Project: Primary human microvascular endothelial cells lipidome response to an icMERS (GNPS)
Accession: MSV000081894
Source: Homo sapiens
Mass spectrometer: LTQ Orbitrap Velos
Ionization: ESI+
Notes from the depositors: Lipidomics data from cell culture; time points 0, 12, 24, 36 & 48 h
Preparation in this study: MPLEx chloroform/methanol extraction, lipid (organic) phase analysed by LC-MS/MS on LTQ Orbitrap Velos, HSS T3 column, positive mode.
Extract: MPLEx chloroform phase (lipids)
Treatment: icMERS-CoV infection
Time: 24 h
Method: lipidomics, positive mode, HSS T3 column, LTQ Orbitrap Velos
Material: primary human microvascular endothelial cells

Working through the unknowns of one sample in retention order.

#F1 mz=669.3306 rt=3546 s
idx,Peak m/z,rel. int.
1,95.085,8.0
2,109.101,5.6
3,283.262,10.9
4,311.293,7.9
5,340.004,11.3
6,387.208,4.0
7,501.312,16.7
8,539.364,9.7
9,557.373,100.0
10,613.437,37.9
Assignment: Low-mass fragments fit 109.101 C8H13+, 95.085 C7H11+. Formula: undetermined. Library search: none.

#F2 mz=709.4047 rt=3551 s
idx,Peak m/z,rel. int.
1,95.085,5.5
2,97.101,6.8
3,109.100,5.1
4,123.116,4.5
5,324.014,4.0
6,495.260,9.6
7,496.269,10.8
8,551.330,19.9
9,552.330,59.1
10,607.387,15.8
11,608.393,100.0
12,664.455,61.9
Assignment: Low-mass fragments fit 109.100 C8H13+, 97.101 C7H13+, 95.085 C7H11+. Formula: undetermined. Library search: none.

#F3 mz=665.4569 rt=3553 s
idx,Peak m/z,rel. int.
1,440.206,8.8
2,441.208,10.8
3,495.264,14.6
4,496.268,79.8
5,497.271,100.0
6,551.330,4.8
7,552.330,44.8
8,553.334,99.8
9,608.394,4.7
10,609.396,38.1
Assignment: Neutral losses: C4H8 to 609.396. Ion formula probably C42H64O4P+. The selected precursor is its M+2 isotope peak.
